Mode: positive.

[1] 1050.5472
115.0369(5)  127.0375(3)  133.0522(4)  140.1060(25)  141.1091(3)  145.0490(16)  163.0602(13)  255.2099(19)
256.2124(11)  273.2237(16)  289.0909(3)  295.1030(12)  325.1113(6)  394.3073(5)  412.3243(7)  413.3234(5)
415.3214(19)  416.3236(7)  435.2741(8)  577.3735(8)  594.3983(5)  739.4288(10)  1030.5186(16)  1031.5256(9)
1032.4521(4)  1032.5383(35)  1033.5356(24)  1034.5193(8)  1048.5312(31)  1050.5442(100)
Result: Tentative composition C50H84NO22+. It comes off at 4.4 min.

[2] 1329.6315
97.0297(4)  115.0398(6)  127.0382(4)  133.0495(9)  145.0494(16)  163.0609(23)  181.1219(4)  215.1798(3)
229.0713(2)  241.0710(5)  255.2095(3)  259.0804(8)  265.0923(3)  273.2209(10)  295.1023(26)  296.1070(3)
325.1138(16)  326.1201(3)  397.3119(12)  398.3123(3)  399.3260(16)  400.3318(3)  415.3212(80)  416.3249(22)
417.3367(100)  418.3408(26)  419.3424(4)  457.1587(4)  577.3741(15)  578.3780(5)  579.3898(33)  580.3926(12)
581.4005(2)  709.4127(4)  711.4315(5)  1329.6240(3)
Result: Tentative composition C61H101O31+. (p = 0.53). It comes off at 4.4 min.
Assigned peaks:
  m/z 1329.6240 precursor
  m/z 457.1587 C35H21O+
  m/z 417.3367 C27H45O3+
  m/z 415.3212 C27H43O3+
  m/z 399.3260 C27H43O2+
  m/z 397.3119 C27H41O2+
  m/z 325.1138 C12H21O10+
  m/z 295.1023 C11H19O9+
  m/z 273.2209 C19H29O+
  m/z 259.0804 C11H15O7+
  m/z 241.0710 C11H13O6+
  m/z 163.0609 C6H11O5+
  m/z 145.0494 C6H9O4+
  m/z 133.0495 C5H9O4+
  m/z 115.0398 C5H7O3+

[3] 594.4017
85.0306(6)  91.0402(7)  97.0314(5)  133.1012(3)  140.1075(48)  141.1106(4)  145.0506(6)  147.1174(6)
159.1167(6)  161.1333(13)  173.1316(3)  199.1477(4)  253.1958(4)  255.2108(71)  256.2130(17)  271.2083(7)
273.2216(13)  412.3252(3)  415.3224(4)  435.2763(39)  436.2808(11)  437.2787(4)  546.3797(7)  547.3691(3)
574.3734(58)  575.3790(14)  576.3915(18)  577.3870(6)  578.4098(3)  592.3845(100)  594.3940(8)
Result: Tentative composition C33H56NO8+. It comes off at 4.4 min.

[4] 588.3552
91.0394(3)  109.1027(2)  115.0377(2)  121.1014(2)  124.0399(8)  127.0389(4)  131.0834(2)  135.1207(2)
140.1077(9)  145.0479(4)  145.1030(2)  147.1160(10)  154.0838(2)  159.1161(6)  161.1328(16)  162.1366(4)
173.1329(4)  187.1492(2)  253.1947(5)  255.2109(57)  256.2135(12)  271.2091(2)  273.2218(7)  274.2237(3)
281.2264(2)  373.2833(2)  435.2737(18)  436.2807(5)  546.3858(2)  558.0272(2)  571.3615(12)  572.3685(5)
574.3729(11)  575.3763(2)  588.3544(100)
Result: Fragments with one fitting formula: 173.1329 C13H17+, 161.1328 C12H17+, 140.1077 C8H14NO+, 127.0389 C6H7O3+, 124.0399 C6H6NO2+, 91.0394 C3H7O3+. No confident formula. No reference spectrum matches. It comes off at 4.4 min.

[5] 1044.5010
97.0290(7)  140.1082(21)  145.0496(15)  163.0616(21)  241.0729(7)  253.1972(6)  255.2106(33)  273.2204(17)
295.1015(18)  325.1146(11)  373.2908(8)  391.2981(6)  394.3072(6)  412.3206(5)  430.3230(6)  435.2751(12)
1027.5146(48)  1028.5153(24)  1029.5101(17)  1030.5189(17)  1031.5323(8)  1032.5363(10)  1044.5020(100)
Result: Fragments with one fitting formula: 145.0496 C6H9O4+, 97.0290 C5H5O2+. No confident formula. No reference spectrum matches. It comes off at 4.5 min.

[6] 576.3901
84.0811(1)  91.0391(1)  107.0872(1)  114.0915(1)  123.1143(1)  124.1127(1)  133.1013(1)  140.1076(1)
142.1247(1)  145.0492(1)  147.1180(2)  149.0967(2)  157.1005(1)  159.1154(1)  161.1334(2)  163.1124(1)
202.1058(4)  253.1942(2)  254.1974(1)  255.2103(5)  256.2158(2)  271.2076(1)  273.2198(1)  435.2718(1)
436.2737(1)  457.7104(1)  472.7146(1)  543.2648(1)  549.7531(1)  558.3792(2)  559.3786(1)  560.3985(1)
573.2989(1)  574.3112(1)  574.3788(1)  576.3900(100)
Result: Tentative composition C33H54NO7+. It comes off at 4.5 min.

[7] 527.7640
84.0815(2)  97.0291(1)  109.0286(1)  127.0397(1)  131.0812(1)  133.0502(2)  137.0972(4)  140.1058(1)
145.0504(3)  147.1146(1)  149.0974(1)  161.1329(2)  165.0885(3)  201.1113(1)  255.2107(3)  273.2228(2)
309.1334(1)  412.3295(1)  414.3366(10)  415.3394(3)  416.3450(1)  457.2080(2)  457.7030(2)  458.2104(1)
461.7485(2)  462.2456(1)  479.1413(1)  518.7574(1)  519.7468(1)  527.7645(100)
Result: Fragments with one fitting formula: 161.1329 C12H17+, 131.0812 C5H11N2O2+, 127.0397 C6H7O3+, 109.0286 C6H5O2+, 97.0291 C5H5O2+. No confident formula. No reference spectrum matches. It comes off at 4.5 min.

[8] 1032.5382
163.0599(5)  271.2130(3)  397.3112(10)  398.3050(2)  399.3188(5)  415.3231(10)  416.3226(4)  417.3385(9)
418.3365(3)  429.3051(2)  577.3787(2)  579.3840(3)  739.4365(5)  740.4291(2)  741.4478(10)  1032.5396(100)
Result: Tentative composition C50H82NO21+. (p = 0.64). It comes off at 4.5 min.
Assigned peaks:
  m/z 1032.5396 precursor
  m/z 741.4478 C42H63NO10+•
  m/z 740.4291 C31H66NO18+
  m/z 739.4365 C35H65NO15+•
  m/z 577.3787 C36H51NO5+•
  m/z 417.3385 C30H43N+•
  m/z 415.3231 C30H41N+•
  m/z 398.3050 C26H40NO2+
  m/z 397.3112 C27H41O2+
  m/z 163.0599 C6H11O5+

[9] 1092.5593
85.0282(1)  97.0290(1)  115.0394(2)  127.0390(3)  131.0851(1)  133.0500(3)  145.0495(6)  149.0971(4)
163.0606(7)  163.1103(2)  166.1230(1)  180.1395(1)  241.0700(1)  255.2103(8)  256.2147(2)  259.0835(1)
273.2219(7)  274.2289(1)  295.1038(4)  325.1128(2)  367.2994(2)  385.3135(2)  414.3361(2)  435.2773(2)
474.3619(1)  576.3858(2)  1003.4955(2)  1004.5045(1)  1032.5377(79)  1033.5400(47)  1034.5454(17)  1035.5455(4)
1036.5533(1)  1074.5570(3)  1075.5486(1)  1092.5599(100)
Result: Tentative composition C52H86NO23+. (p = 0.53). It comes off at 4.5 min.
Structure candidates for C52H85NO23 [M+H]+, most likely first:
  40% CC(=O)OC1CC(C)CNC12OC1CC3C4CCC5CC(OC6OC(CO)C(OC7OC(CO)C(O)C(OC8OCC(O)C(O)C8O)C7OC7OC(CO)C(O)C(O)C7O)C(O)C6O)CCC5(C)C4CCC3(C)C1C2C
  60% something else
Assigned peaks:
  m/z 1092.5599 precursor
  m/z 1032.5377 C50H82NO21+ loss of C2H4O2
  m/z 273.2219 C19H29O+
  m/z 255.2103 C19H27+
  m/z 163.0606 C6H11O5+
  m/z 149.0971 C10H13O+
  m/z 145.0495 C6H9O4+

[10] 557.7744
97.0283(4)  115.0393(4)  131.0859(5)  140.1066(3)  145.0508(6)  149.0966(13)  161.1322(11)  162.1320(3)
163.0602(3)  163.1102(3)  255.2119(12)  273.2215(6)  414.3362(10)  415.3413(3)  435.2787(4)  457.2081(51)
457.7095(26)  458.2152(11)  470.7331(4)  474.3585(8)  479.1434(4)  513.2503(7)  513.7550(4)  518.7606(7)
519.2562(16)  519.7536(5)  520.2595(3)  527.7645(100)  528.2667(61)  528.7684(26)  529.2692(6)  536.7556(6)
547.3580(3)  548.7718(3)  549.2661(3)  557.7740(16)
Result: Losses from the precursor: CH2O to 527.7645. Fragments with one fitting formula: 161.1322 C12H17+, 149.0966 C10H13O+, 145.0508 C7H5N4+. No confident formula. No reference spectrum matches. It comes off at 4.5 min.

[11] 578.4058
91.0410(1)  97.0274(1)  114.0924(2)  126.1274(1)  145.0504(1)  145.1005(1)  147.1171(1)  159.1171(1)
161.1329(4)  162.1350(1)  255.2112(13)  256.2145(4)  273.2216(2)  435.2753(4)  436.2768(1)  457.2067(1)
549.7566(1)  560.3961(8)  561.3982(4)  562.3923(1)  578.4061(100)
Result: [M+H]+ of C33H55NO7; probably CC1CCC2(NC1)OC1CC3C4CCC5CC(OC6OC(CO)C(O)C(O)C6O)CCC5(C)C4CCC3(C)C1C2C or a near isomer. Likely class: Steroids and steroid derivatives. (p = 0.71). It comes off at 4.5 min.
Structure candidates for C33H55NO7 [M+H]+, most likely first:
  71% CC1CCC2(NC1)OC1CC3C4CCC5CC(OC6OC(CO)C(O)C(O)C6O)CCC5(C)C4CCC3(C)C1C2C
  29% something else
Assigned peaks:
  m/z 578.4061 precursor
  m/z 560.3961 C33H54NO6+ loss of H2O
  m/z 435.2753 C25H39O6+ loss of C8H17NO
  m/z 273.2216 C19H29O+
  m/z 255.2112 C19H27+
  m/z 161.1329 C12H17+
  m/z 159.1171 C12H15+
  m/z 147.1171 C11H15+
  m/z 145.1005 C11H13+
  m/z 145.0504 C6H9O4+
  m/z 126.1274 C8H16N+

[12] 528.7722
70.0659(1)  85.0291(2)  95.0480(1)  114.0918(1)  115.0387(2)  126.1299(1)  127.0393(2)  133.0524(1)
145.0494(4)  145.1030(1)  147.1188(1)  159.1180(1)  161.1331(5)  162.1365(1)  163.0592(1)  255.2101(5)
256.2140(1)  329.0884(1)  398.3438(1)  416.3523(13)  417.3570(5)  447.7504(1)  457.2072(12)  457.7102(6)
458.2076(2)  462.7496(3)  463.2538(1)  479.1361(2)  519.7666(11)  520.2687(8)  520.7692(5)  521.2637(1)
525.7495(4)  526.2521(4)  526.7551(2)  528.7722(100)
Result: Fragments with one fitting formula: 161.1331 C12H17+, 127.0393 C6H7O3+, 115.0387 C5H7O3+, 114.0918 C6H12NO+. No confident formula. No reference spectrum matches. It comes off at 4.5 min.

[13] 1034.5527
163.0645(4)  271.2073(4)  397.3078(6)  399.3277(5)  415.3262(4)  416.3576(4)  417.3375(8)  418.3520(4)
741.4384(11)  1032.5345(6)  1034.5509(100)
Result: Ion formula C50H84NO21+; adduct and structure open. This scan alone may not settle the call. It comes off at 4.6 min.

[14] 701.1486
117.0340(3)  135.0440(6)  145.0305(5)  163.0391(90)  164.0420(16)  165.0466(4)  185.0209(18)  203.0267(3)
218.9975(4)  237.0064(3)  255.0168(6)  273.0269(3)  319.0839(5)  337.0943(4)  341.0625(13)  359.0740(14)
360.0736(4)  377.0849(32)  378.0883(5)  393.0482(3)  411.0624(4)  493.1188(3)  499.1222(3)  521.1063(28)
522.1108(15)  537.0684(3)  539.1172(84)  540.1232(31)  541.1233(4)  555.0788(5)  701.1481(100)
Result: [M+Na]+ of C34H30O15; best candidate, uncertain: 3,4,5-tricaffeoylquinic acid, O=C(C=Cc1ccc(O)c(O)c1)OC1CC(O)(C(=O)O)CC(OC(=O)C=Cc2ccc(O)c(O)c2)C1OC(=O)C=Cc1ccc(O)c(O)c1. Likely class: Organooxygen compounds. (p = 0.52). It comes off at 4.6 min.
Structure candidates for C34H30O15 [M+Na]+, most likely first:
  52% 3,4,5-tricaffeoylquinic acid, O=C(C=Cc1ccc(O)c(O)c1)OC1CC(O)(C(=O)O)CC(OC(=O)C=Cc2ccc(O)c(O)c2)C1OC(=O)C=Cc1ccc(O)c(O)c1
  11% 1,3,5-Tricaffeoylquinic acid, O=C(C=Cc1ccc(O)c(O)c1)OC1CC(OC(=O)C=Cc2ccc(O)c(O)c2)(C(=O)O)CC(OC(=O)C=Cc2ccc(O)c(O)c2)C1O
  5% O=C(C=Cc1ccc(O)c(O)c1)OC1CC(OC(=O)C=Cc2ccc(O)c(O)c2)(C(=O)O)CC(O)C1OC(=O)C=Cc1ccc(O)c(O)c1
  5% O=C(C=Cc1ccc(O)c(O)c1)OC1CCC(O)(C(=O)O)C(OC(=O)C=Cc2ccc(O)c(O)c2)C1OC(=O)C=Cc1ccc(O)c(O)c1
  27% something else
Assigned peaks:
  m/z 701.1481 precursor
  m/z 555.0788 C26H19O14+ loss of C8H11NaO
  m/z 377.0849 C16H18NaO9+
  m/z 359.0740 C16H16NaO8+
  m/z 341.0625 C16H14NaO7+
  m/z 218.9975 C3H7O11+
  m/z 185.0209 C9H6NaO3+
  m/z 163.0391 C9H7O3+
  m/z 135.0440 C8H7O2+

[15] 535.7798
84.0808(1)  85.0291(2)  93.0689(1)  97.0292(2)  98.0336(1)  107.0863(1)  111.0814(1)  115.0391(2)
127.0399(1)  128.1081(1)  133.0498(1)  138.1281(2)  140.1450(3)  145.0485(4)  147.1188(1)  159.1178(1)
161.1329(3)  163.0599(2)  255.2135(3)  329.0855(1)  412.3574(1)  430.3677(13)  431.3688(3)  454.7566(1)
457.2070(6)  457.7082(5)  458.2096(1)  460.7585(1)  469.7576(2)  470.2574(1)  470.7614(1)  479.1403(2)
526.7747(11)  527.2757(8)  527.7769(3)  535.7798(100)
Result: Fragments with one fitting formula: 161.1329 C12H17+, 138.1281 C9H16N+, 133.0498 C5H9O4+, 115.0391 C5H7O3+, 84.0808 C5H10N+. No confident formula. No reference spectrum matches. It comes off at 4.7 min.

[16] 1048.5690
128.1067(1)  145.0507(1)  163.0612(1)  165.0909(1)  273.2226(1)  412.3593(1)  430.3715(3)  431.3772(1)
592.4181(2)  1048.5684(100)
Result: Tentative composition C51H86NO21+. (p = 0.64). It comes off at 4.7 min.
Assigned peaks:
  m/z 1048.5684 precursor
  m/z 412.3593 C28H46NO+
  m/z 273.2226 C19H29O+
  m/z 165.0909 C10H13O2+
  m/z 163.0612 C6H11O5+
  m/z 128.1067 C7H14NO+

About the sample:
Source given for the study: food metagenome
Acquired on: maXis
Preparation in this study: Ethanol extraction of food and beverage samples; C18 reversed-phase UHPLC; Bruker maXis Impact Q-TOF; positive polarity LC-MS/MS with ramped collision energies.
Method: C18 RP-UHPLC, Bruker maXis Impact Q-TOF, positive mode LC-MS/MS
Extract: ethanol
Material: food and beverage
Title: Global Foodomics dataset 3500
MassIVE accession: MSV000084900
